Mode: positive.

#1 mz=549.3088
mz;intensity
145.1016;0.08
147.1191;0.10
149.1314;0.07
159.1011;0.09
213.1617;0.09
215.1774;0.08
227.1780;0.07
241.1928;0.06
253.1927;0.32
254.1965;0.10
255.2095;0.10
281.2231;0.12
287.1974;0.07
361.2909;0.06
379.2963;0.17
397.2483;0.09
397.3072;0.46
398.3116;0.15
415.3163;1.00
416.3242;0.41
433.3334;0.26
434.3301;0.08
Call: Ion formula C27H49O9S+; adduct and structure open. This ion alone may not settle the call. Some main peaks are unassigned, so the spectrum may be mixed. Observed at 5.4 min.

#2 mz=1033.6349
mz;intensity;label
199.0302;0.05;
365.3071;0.12;C23H41O3+
383.2837;0.07;
383.3306;0.16;
384.3106;0.06;
385.3427;0.05;C27H45O+
401.3401;0.20;C27H45O2+
402.3401;0.06;
461.2713;0.05;
463.1857;0.06;
463.2880;1.00;
464.2176;0.05;
464.2890;0.19;
465.2871;0.06;
481.2943;0.69;
482.2976;0.24;
483.2708;0.05;
483.3086;0.08;
517.2768;0.06;
517.3051;0.06;
583.3710;0.06;
953.6953;0.06;C54H97O13+
Call: Best ion formula, uncertain: C54H97O14S2+. Observed at 5.4 min.

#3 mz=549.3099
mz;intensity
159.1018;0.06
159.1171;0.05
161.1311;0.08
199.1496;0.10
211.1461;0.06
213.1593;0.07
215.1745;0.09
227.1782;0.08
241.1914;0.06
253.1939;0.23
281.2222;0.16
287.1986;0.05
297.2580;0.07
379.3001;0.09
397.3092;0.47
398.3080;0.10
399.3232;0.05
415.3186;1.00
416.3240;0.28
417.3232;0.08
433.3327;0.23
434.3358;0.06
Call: C27H49O9S+; most likely C27H48O9S as [M+H]+. No structure assigned. Some main peaks are unassigned, so the spectrum may be mixed. Observed at 5.5 min.

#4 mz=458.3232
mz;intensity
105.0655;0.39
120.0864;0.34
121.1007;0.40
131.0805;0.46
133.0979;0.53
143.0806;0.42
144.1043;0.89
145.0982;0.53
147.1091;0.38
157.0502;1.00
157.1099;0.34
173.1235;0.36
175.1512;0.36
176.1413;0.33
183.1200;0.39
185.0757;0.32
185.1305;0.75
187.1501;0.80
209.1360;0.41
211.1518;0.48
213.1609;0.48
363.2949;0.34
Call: Ion formula C28H44NO4+; adduct and structure open. A better scan would help confirm this. Observed at 5.6 min.

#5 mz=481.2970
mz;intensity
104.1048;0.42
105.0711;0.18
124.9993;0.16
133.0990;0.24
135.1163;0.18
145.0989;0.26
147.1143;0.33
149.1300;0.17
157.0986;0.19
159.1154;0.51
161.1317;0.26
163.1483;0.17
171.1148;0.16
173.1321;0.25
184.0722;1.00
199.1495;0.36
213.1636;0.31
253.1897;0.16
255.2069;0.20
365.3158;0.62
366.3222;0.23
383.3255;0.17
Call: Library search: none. Formula: undetermined. By mass alone: 163.1483 C12H19+. Observed at 5.7 min.

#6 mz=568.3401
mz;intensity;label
104.0906;0.02;
104.1064;0.07;C5H14NO+
124.9981;0.08;C2H6O4P+
142.9353;0.02;
146.9810;0.04;
184.0726;1.00;C5H15NO4P+
185.0709;0.06;
201.1679;0.02;
253.1915;0.02;
255.1997;0.02;
258.1151;0.03;
397.3037;0.05;
415.3170;0.10;C27H43O3+
416.3253;0.02;
433.3295;0.04;
473.3049;0.05;
491.2358;0.02;
491.3305;0.24;C29H48O4P+
492.3402;0.04;
507.2534;0.13;
509.1933;0.03;
566.2971;0.02;
Call: Tentatively the lipid LPC 22:6 (C30H50NO7P, [M+H]+). Observed at 5.7 min.

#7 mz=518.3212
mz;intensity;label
104.1052;0.16;
145.0975;0.06;
146.9770;0.16;
175.1447;0.06;
176.9941;0.05;
184.0727;1.00;
251.1763;0.05;
253.1235;0.05;
253.1931;0.19;
313.2701;0.12;
383.3188;0.06;
389.2557;0.06;
421.2606;0.05;
421.2982;0.17;
422.3001;0.08;
459.1764;0.05;
459.2456;0.43;C21H41NaO7P+
459.3578;0.06;
460.2379;0.06;
515.3276;0.70;
516.3491;0.36;
518.3215;0.06;C24H50NNaO7P+ (precursor)
Call: Ion formula C24H50NNaO7P+; adduct and structure open. A better scan would help confirm this. Observed at 5.9 min.

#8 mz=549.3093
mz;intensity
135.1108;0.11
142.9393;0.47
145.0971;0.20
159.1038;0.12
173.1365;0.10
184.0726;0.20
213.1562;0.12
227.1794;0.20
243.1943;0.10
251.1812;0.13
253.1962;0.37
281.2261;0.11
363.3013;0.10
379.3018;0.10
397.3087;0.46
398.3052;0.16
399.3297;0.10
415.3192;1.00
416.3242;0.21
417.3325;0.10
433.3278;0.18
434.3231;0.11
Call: C27H49O9S+; most likely C27H48O9S as [M+H]+. No structure assigned. Some main peaks are unassigned, so the spectrum may be mixed. Observed at 6.0 min.

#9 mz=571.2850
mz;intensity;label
95.0880;0.04;
104.1065;0.08;
117.0503;0.04;
124.9965;0.09;
131.0659;0.04;
149.1327;0.05;C11H17+
161.1205;0.04;
184.0262;0.08;
184.0680;0.59;
185.0729;0.04;
257.2201;0.04;
293.1840;0.04;
386.2775;0.05;
387.2679;0.04;
393.2900;0.04;
473.3259;0.24;C27H46NaO5+
474.3262;0.06;
491.3293;1.00;C27H48NaO6+
492.3365;0.39;
493.3224;0.04;
493.3483;0.04;
510.3140;0.04;
Call: Best ion formula, uncertain: C27H48NaO9S+. A better scan would help confirm this. Observed at 6.1 min.
Chance of each structure for C27H48O9S [M+Na]+: 0.18 5beta-scymnol sulfate, CC(CCC(O)C(CO)COS(=O)(=O)O)C1CCC2C3C(O)CC4CC(O)CCC4(C)C3CC(O)C12C; 0.82 other

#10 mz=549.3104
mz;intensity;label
141.0909;0.13;C8H13O2+
147.1148;0.12;
159.1004;0.14;C8H15O3+
171.1156;0.12;C13H15+
173.1289;0.14;
184.0785;0.11;
199.1534;0.10;
201.1621;0.11;C15H21+
213.1465;0.10;C12H21O3+
213.1660;0.15;C13H25S+
227.1660;0.15;C13H23O3+
229.1935;0.15;C17H25+
253.1932;0.30;C19H25+
254.1984;0.22;
281.2248;0.23;C21H29+
303.2361;0.12;C17H35O2S+
321.2479;0.14;C17H37O3S+
397.3076;0.48;
398.3116;0.31;
415.3203;1.00;C24H47O3S+
416.3248;0.29;
433.3267;0.18;
Call: C27H49O9S+; most likely C27H48O9S as [M+H]+. No structure assigned. Observed at 6.1 min.
Chance of each structure for C27H48O9S [M+H]+: 0.22 5beta-scymnol sulfate, CC(CCC(O)C(CO)COS(=O)(=O)O)C1CCC2C3C(O)CC4CC(O)CCC4(C)C3CC(O)C12C; 0.08 CC(CO)C(CCC(C)C1CCC2C3C(O)CC4CC(O)C(O)CC4(C)C3CC(O)C12C)OS(=O)(=O)O; 0.05 CC(CCCC(C)C1C(O)C(O)C2C1(C)CCC1C3(C)CCC(O)CC3CC(O)C12O)COS(=O)(=O)O; 0.65 other

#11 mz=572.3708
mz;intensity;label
104.1046;0.15;
125.0029;0.05;
133.0976;0.05;
140.0698;0.04;C7H10NO2+
149.1301;0.03;
165.0867;0.04;
184.0729;1.00;C5H15NO4P+
213.1389;0.03;
238.0597;0.05;
245.0804;0.03;
251.0565;0.14;
300.0385;0.08;
339.2902;0.03;
357.1991;0.03;
455.3215;0.03;
473.3212;0.14;
474.3214;0.07;
491.3345;0.79;
492.3370;0.33;
493.3416;0.07;
569.3362;0.03;
572.3727;0.08;C30H55NO7P+ (precursor)
Call: C30H55NO7P+; most likely C30H54NO7P as [M+H]+. No structure assigned. A better scan would help confirm this. Observed at 6.2 min.

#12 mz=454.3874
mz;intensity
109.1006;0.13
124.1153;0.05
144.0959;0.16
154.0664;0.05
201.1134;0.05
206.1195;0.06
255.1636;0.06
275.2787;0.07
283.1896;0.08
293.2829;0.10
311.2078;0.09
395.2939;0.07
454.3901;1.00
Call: Ion formula C27H52NO4+; adduct and structure open. A better scan would help confirm this. Observed at 6.4 min.

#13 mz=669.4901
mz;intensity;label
97.1031;0.06;
146.9801;0.30;
164.9197;0.10;
181.0198;0.07;
184.0711;0.23;
200.9516;0.06;
337.2268;0.10;
446.4381;0.10;C30H56NO+
447.4375;0.06;
464.4410;0.07;
486.3596;0.21;
486.4249;1.00;
487.3660;0.14;
487.4303;0.25;
509.2542;0.07;
610.4197;0.48;C32H62NNaO6P+
611.3560;0.06;
611.3969;0.14;
611.4271;0.18;
622.0318;0.37;
623.0224;0.17;
669.4836;0.12;
Call: Tentatively the lipid SM 30:1;O2 (C35H71N2O6P, [M+Na]+). Observed at 7.4 min.

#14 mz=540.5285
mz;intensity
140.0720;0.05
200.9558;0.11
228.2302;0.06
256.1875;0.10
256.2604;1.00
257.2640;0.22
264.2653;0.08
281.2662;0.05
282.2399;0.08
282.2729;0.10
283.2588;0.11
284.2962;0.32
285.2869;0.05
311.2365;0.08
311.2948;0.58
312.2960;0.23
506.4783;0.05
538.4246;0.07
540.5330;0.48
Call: Best ion formula, uncertain: C34H70NO3+. A better scan would help confirm this. Some main peaks are unassigned, so the spectrum may be mixed. Observed at 8.0 min.

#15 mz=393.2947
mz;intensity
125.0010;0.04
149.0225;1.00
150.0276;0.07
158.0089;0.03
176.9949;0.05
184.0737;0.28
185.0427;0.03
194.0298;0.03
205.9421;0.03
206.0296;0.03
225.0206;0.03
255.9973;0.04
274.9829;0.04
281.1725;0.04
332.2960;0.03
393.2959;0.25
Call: Best ion formula, uncertain: C22H42NaO4+. A better scan would help confirm this. Observed at 8.2 min.

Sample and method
Source given for the study: animalia
Instrument: maXis
Preparation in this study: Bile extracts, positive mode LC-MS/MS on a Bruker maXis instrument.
Material: bile
Method: positive mode LC-MS/MS, maXis
Project: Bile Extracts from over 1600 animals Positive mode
Tags: Bile Acids, Animals, Bile Salts
Repository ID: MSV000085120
